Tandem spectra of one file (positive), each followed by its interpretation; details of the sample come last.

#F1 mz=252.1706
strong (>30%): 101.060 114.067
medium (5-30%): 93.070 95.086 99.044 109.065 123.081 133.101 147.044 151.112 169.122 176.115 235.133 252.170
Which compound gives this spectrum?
Small ions: 133.101 C10H13+, 114.067 C4H8N3O+, 109.065 C7H9O+, 101.060 C5H9O2+, 93.070 C7H9+. Formula candidates: C13H22N3O2+, score 0.35. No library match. RT 176 s.

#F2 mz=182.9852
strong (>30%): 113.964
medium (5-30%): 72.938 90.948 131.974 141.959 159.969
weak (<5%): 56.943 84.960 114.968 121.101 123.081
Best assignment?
Reads as inorganic or metal-containing ion. Confidence 0.80. RT 177 s.

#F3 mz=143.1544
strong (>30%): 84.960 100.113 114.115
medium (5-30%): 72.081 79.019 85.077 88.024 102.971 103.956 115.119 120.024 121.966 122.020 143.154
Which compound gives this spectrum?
C8H19N2+; most likely C8H18N2 as [M+H]+. No structure assigned. Confidence 0.74. RT 177 s.

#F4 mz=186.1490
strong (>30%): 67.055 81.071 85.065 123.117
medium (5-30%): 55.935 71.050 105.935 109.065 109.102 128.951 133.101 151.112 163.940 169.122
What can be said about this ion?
Precursor loses NH3 to 169.122, H2O + NH3 to 151.112. C10H20NO2+; most likely C10H16O2 as [M+NH4]+. No structure assigned. Confidence 0.80. RT 179 s.

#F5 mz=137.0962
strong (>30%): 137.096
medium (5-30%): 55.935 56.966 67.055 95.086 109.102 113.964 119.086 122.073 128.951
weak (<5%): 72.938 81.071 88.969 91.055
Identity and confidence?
Precursor loses H2O to 119.086, CO to 109.102, C2H2O to 95.086, C2H6O to 91.055. C9H13O+; most likely C9H12O as [M+H]+. No structure assigned. Confidence 0.73. RT 179 s.

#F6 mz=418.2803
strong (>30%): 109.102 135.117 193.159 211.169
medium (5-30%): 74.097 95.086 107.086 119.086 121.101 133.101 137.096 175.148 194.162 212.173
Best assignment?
C21H40NO7+; most likely C21H36O7 as [M+NH4]+. No structure assigned. Confidence 0.88. RT 180 s.

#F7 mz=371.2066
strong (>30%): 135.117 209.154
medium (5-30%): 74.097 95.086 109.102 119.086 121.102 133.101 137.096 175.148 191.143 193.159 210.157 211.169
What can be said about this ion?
Precursor loses C6H10O5 to 209.154, C6H12O6 to 191.143. C19H31O7+; most likely C19H30O7 as [M+H]+. No structure assigned. Confidence 0.87. RT 181 s.

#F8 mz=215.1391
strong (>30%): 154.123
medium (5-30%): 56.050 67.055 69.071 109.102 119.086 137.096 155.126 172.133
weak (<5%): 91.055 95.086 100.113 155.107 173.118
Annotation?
Precursor loses HNCO to 172.133. [M+H]+ of C10H18N2O3, probably Dethiobiotin, CC1NC(=O)NC1CCCCCC(=O)O. Confidence 0.77. RT 182 s.
Chance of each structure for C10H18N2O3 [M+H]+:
  Dethiobiotin, CC1NC(=O)NC1CCCCCC(=O)O (0.77)
  other (0.23)

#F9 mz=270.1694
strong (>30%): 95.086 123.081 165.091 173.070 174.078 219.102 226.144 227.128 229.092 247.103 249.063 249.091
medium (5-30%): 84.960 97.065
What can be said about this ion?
Small ions: 174.078 C8H8N5+, 123.081 C8H11O+, 97.065 C6H9O+, 95.086 C7H11+. No formula scored well. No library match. RT 182 s.

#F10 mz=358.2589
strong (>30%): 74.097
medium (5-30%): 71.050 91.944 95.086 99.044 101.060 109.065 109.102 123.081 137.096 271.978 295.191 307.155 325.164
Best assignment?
Ion formula probably C19H36NO5+. Confidence 0.88. RT 183 s.

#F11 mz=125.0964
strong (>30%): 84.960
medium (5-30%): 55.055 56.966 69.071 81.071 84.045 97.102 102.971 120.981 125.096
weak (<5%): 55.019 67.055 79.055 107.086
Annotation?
C8H13O+; most likely C8H12O as [M+H]+. No structure assigned. Some main peaks are unassigned, so the spectrum may be mixed. RT 183 s.

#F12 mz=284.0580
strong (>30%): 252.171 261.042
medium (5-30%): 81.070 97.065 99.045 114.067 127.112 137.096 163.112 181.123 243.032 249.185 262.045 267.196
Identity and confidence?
Small ions: 137.096 C9H13O+, 99.045 C5H7O2+, 97.065 C6H9O+, 81.070 C6H9+. No formula scored well. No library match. RT 184 s.

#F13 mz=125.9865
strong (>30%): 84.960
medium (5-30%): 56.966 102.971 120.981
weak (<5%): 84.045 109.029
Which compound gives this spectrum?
Likely calcium adduct ion: CaC3H4NO2+. Confidence 0.65. RT 186 s.

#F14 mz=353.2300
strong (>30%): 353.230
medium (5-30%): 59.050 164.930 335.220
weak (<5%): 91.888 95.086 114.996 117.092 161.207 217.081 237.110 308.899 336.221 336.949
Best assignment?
Precursor loses H2O to 335.220. Ion formula probably C18H34NaO5+. A better scan would help confirm this. Confidence 0.86. RT 187 s.

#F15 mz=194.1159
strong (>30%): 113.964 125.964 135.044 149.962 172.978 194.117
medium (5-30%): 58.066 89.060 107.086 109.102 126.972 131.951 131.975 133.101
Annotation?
Reads as inorganic or metal-containing ion. A better scan would help confirm this. Confidence 0.78. RT 187 s.

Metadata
Organism: Homo sapiens
Mass spectrometer: Q Exactive
Study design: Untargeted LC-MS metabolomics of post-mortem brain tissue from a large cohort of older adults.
Material: brain tissue
Project: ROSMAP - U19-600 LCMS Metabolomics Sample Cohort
